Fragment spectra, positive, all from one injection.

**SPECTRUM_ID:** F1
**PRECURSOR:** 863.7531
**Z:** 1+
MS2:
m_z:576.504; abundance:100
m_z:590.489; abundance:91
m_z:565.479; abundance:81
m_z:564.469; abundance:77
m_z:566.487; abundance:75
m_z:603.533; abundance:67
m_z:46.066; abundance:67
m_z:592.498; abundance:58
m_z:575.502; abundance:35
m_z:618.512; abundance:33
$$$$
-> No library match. Formula: undetermined. Fragments with one fitting formula: 46.066 C2H8N+.

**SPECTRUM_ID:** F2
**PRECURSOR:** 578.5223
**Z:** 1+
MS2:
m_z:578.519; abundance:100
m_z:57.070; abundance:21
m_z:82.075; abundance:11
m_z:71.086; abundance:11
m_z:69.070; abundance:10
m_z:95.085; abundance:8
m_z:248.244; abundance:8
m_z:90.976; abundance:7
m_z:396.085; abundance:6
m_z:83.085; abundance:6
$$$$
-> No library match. Formula: undetermined. Fragments with one fitting formula: 83.085 C6H11+, 71.086 C5H11+, 69.070 C5H9+, 57.070 C4H9+.

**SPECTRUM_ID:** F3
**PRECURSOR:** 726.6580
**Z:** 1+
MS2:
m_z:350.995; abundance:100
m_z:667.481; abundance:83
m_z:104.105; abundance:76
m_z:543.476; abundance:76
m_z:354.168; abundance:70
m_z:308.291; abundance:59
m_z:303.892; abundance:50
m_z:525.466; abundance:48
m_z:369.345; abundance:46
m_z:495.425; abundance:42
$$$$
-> Tentative composition C44H88NO6+. Some main peaks are unassigned, so the spectrum may be mixed.

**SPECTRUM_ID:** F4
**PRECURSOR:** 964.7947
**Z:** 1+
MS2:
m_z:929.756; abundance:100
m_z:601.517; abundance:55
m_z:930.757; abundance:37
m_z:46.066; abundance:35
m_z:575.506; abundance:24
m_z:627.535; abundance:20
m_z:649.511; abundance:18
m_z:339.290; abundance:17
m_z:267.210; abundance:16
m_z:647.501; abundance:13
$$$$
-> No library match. Formula: undetermined. Precursor loses H2O + NH3 to 929.756. Fragments with one fitting formula: 46.066 C2H8N+.

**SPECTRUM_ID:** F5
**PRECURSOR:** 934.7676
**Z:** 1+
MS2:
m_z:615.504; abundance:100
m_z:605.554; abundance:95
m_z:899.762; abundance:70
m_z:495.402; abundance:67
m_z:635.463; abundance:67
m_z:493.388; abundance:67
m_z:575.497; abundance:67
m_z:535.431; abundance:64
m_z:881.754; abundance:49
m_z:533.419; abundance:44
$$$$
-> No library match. Formula: undetermined.

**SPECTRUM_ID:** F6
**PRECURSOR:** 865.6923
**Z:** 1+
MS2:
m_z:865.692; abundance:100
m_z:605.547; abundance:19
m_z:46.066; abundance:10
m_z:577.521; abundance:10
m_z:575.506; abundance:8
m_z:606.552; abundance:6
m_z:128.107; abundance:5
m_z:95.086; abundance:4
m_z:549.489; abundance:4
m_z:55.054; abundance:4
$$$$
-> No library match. Formula: undetermined. Fragments with one fitting formula: 95.086 C7H11+, 55.054 C4H7+, 46.066 C2H8N+.

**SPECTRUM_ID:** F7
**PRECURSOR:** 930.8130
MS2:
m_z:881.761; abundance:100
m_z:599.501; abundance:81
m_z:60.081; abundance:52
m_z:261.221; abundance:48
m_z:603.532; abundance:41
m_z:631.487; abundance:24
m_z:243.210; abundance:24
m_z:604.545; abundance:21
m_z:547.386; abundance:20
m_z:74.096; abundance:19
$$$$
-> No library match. Formula: undetermined. Fragments with one fitting formula: 74.096 C4H12N+, 60.081 C3H10N+.

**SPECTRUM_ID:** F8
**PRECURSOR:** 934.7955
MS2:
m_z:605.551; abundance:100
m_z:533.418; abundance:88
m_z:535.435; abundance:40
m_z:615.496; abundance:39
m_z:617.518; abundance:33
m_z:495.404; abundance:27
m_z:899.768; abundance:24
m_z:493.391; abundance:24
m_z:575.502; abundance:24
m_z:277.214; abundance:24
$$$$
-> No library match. Formula: undetermined.

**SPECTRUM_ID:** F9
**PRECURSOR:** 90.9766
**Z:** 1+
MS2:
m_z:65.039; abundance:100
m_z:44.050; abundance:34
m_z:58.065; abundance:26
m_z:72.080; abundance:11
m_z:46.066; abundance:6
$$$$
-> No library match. Formula: undetermined.

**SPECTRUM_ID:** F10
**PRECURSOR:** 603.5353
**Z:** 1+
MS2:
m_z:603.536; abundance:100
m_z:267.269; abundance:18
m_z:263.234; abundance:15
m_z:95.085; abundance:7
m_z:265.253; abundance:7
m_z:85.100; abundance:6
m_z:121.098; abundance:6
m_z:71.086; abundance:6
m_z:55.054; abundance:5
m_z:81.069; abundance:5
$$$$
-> Tentative composition C39H71O4+.
Annotated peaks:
- m/z 55.054 C4H7+
- m/z 71.086 C5H11+
- m/z 81.069 C6H9+
- m/z 85.100 C6H13+
- m/z 95.085 C7H11+
- m/z 263.234 C18H31O+
- m/z 265.253 C18H33O+
- m/z 267.269 C18H35O+
- m/z 603.536 C39H71O4+ (precursor)

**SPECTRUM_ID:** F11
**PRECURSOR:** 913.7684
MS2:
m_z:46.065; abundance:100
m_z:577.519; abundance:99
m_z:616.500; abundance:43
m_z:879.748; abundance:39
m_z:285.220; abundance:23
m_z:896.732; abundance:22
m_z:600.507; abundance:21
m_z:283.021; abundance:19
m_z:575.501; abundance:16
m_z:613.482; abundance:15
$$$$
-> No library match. Formula: undetermined. Fragments with one fitting formula: 46.065 C2H8N+.

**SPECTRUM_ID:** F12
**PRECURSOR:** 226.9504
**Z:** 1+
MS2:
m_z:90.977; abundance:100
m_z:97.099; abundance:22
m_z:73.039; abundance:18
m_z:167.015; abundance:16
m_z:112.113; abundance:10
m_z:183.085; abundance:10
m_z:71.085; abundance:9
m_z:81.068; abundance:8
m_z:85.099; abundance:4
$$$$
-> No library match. Formula: undetermined.

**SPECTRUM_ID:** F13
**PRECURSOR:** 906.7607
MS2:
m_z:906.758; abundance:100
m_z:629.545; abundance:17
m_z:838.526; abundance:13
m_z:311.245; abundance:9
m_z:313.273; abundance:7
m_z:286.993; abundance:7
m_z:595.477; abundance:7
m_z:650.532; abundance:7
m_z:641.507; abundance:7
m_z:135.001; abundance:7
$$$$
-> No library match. Formula: undetermined.

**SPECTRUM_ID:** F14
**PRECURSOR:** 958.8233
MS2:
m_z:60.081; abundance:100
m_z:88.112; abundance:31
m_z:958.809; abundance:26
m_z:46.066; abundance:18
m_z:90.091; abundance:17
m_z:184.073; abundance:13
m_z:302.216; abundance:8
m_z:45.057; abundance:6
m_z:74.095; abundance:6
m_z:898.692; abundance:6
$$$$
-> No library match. Formula: undetermined. Fragments with one fitting formula: 90.091 C4H12NO+, 88.112 C5H14N+, 60.081 C3H10N+, 46.066 C2H8N+.

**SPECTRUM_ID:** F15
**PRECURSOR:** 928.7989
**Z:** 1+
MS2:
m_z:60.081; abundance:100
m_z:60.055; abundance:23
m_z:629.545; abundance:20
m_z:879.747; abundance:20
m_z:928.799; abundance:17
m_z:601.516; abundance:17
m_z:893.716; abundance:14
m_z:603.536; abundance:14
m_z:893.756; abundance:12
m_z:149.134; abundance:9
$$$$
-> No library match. Formula: undetermined. Fragments with one fitting formula: 60.081 C3H10N+.

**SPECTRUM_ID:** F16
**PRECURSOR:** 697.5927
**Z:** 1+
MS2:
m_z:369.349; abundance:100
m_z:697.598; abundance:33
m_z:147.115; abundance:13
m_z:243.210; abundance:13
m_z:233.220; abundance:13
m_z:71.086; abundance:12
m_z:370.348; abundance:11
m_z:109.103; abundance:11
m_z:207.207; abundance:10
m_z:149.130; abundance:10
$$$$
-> Probably CE 22:6, C49H76O2, as [M+H]+. Confidence 0.74.
Annotated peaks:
- m/z 71.086 C5H11+
- m/z 243.210 C18H27+
- m/z 369.349 C27H45+
- m/z 697.598 C49H77O2+ (precursor)

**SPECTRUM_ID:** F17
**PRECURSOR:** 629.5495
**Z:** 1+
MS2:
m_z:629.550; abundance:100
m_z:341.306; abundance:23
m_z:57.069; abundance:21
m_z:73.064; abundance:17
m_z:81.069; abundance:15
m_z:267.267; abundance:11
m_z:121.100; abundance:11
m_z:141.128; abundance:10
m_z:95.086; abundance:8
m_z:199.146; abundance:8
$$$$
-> Tentative composition C41H73O4+.
Annotated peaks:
- m/z 57.069 C4H9+
- m/z 73.064 C4H9O+
- m/z 81.069 C6H9+
- m/z 95.086 C7H11+
- m/z 121.100 C9H13+
- m/z 141.128 C9H17O+
- m/z 199.146 C15H19+
- m/z 267.267 C18H35O+
- m/z 341.306 C21H41O3+
- m/z 629.550 C41H73O4+ (precursor)

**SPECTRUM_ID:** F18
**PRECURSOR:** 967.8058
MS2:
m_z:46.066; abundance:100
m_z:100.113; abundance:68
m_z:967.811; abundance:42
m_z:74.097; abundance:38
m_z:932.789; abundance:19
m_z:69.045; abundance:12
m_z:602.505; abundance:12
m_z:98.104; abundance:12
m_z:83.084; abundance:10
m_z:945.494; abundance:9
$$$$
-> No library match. Formula: undetermined. Fragments with one fitting formula: 100.113 C6H14N+, 83.084 C6H11+, 74.097 C4H12N+, 69.045 C3H5N2+, 46.066 C2H8N+.

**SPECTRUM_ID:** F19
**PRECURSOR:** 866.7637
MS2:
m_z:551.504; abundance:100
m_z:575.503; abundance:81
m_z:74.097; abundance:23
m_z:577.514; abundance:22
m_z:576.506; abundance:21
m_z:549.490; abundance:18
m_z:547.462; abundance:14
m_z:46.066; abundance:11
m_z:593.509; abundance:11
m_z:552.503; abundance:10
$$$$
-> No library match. Formula: undetermined. Fragments with one fitting formula: 74.097 C4H12N+, 46.066 C2H8N+.

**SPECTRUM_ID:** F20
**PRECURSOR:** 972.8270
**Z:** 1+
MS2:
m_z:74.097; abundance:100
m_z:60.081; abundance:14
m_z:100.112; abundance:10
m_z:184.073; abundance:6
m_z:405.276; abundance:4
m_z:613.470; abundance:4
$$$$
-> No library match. Formula: undetermined. Fragments with one fitting formula: 100.112 C6H14N+, 74.097 C4H12N+, 60.081 C3H10N+.

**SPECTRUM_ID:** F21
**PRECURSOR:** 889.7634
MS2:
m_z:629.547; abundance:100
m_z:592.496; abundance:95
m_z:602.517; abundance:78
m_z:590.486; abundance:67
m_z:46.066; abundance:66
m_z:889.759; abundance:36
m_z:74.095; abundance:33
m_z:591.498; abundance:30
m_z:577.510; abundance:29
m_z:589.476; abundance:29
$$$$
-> Likely formula C59H102O6 ([M+H-H2O]+, ion C59H101O5+).

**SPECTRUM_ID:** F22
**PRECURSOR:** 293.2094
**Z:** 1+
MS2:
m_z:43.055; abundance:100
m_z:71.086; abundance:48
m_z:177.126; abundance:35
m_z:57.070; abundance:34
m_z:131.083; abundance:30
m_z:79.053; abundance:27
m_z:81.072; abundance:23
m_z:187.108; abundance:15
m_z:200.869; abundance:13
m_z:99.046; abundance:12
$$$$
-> Tentative composition C18H29O3+. The call may need more than this one scan. Confidence 0.57.
Annotated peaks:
- m/z 43.055 C3H7+
- m/z 57.070 C4H9+
- m/z 71.086 C5H11+
- m/z 79.053 C6H7+
- m/z 177.126 C12H17O+ loss of C6H12O2

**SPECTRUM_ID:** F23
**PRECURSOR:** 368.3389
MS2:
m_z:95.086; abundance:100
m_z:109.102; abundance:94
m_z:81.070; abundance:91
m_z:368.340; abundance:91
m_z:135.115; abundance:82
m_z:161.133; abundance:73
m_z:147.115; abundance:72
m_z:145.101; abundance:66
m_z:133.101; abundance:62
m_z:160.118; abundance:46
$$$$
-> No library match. Formula: undetermined. Fragments with one fitting formula: 161.133 C12H17+, 145.101 C11H13+, 133.101 C10H13+, 109.102 C8H13+, 95.086 C7H11+, 81.070 C6H9+.

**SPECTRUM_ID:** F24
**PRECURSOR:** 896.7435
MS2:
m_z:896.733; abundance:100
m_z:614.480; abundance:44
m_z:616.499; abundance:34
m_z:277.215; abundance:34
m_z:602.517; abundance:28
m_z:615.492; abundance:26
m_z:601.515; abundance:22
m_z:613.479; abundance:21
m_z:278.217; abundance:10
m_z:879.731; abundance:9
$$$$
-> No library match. Formula: undetermined.

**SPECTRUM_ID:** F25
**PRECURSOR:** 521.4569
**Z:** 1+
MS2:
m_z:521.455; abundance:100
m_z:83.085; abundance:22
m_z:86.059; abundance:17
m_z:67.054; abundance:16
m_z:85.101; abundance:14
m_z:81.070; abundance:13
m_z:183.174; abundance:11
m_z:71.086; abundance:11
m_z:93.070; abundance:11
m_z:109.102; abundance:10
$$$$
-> Tentative composition C33H61O4+.
Annotated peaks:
- m/z 67.054 C5H7+
- m/z 71.086 C5H11+
- m/z 81.070 C6H9+
- m/z 83.085 C6H11+
- m/z 85.101 C6H13+
- m/z 93.070 C7H9+
- m/z 109.102 C8H13+
- m/z 183.174 C12H23O+
- m/z 521.455 C33H61O4+ (precursor)

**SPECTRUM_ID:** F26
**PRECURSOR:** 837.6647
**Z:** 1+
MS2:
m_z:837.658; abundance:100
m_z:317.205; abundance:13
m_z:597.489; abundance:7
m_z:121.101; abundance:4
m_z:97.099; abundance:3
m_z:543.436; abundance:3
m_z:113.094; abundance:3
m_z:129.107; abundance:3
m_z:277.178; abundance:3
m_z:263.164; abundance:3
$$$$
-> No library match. Formula: undetermined. Fragments with one fitting formula: 121.101 C9H13+.

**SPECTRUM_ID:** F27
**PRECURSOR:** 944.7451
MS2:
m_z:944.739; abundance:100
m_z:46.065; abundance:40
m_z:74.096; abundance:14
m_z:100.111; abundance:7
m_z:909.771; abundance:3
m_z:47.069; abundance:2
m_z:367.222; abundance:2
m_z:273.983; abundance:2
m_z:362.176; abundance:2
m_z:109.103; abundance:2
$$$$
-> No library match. Formula: undetermined. Fragments with one fitting formula: 74.096 C4H12N+, 46.065 C2H8N+.

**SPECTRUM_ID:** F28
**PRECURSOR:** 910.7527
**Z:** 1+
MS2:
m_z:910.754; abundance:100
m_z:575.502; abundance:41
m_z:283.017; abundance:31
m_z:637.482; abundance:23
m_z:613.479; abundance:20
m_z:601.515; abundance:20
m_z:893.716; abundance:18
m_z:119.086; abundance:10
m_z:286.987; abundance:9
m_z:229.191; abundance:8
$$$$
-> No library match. Formula: undetermined. Fragments with one fitting formula: 119.086 C9H11+.

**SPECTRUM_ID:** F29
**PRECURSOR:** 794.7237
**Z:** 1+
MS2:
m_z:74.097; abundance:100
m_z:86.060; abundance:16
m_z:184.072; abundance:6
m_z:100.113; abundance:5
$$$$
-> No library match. Formula: undetermined. Fragments with one fitting formula: 86.060 C4H8NO+, 74.097 C4H12N+.

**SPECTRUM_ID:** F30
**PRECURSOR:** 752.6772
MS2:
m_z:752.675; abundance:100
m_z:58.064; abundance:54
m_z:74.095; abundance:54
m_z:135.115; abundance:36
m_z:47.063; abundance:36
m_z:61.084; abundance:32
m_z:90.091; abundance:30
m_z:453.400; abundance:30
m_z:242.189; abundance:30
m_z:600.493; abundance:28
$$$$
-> Tentative composition C46H90NO6+.

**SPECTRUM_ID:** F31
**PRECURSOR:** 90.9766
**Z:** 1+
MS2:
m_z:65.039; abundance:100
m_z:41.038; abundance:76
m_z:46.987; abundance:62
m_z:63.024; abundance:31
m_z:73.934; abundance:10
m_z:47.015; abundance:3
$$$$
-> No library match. Formula: undetermined. Precursor loses CO2 to 46.987.

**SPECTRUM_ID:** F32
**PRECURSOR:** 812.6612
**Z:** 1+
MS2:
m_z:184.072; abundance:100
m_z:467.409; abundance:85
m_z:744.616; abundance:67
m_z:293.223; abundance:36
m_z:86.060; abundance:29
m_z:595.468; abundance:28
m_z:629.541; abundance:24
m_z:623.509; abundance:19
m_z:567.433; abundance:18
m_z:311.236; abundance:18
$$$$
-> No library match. Formula: undetermined. Fragments with one fitting formula: 86.060 C4H8NO+.

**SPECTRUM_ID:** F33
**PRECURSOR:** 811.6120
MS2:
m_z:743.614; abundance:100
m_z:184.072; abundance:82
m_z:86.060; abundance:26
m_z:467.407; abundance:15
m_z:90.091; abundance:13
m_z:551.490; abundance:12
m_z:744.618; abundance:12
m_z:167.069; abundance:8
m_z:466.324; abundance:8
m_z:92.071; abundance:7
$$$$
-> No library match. Formula: undetermined. Fragments with one fitting formula: 92.071 C3H10NO2+, 90.091 C4H12NO+, 86.060 C4H8NO+.

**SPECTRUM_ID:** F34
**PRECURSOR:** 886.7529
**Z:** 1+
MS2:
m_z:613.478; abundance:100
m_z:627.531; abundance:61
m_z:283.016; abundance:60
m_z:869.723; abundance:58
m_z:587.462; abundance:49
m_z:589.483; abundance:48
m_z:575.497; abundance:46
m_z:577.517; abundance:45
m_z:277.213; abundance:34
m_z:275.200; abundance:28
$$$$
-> Tentative composition C55H100NO7+.
Annotated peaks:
- m/z 275.200 C18H27O2+
- m/z 577.517 C37H69O4+
- m/z 587.462 C37H63O5+
- m/z 589.483 C37H65O5+
- m/z 613.478 C39H65O5+
- m/z 627.531 C41H71O4+
- m/z 869.723 C55H97O7+ loss of NH3

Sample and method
Sample origin: Homo sapiens
Instrument: 6545 Q-TOF LC/MS
Dataset: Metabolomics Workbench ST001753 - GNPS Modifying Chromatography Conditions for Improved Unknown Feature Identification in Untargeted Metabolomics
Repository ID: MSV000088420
